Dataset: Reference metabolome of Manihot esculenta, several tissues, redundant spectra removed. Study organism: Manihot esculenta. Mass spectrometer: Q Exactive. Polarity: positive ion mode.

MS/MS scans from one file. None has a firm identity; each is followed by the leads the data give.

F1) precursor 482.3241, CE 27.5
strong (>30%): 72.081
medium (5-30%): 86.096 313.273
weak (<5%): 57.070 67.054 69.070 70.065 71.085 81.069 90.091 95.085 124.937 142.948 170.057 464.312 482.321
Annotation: Tentatively CCCCCCCCCCCCCCCC(=O)OCC(O)COP(=O)(O)OCCN(C)C or a related isomer (C23H48NO7P, [M+H]+).
Candidates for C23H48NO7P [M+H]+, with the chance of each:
  CCCCCCCCCCCCCCCC(=O)OCC(O)COP(=O)(O)OCCN(C)C (0.53)
  CCCCCCCCCCCCCCCC(=O)OC(CO)COP(=O)(O)OCCN(C)C (in silico) (0.03)
  something else (0.44)
Fragment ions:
  57.070: C4H9+
  70.065: C4H8N+
  72.081: C4H10N+
  86.096: C5H12N+
  313.273: C19H37O3+
  482.321: precursor

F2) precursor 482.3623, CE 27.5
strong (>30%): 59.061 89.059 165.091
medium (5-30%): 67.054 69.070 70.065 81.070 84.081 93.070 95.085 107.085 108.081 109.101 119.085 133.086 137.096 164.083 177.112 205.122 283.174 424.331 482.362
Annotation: By mass alone: 137.096 C9H13O+, 133.086 C6H13O3+, 119.085 C9H11+, 109.101 C8H13+, 108.081 C7H10N+, 107.085 C8H11+, 95.085 C7H11+, 93.070 C7H9+, 89.059 C4H9O2+, 84.081 C5H10N+, 81.070 C6H9+, 70.065 C4H8N+, 69.070 C5H9+, 67.054 C5H7+, 59.061 C2H7N2+. Formula: undetermined. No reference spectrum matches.

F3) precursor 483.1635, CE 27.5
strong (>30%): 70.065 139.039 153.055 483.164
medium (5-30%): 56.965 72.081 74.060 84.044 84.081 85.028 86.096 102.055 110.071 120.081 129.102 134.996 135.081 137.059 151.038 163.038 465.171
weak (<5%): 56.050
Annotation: By mass alone: 153.055 C8H9O3+, 139.039 C7H7O3+, 135.081 C9H11O+, 129.102 C6H13N2O+, 120.081 C8H10N+, 110.071 C5H8N3+, 102.055 C4H8NO2+, 86.096 C5H12N+, 85.028 C4H5O2+, 84.081 C5H10N+, 84.044 C4H6NO+, 74.060 C3H8NO+, 72.081 C4H10N+, 70.065 C4H8N+, 56.050 C3H6N+. Formula: undetermined. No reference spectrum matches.
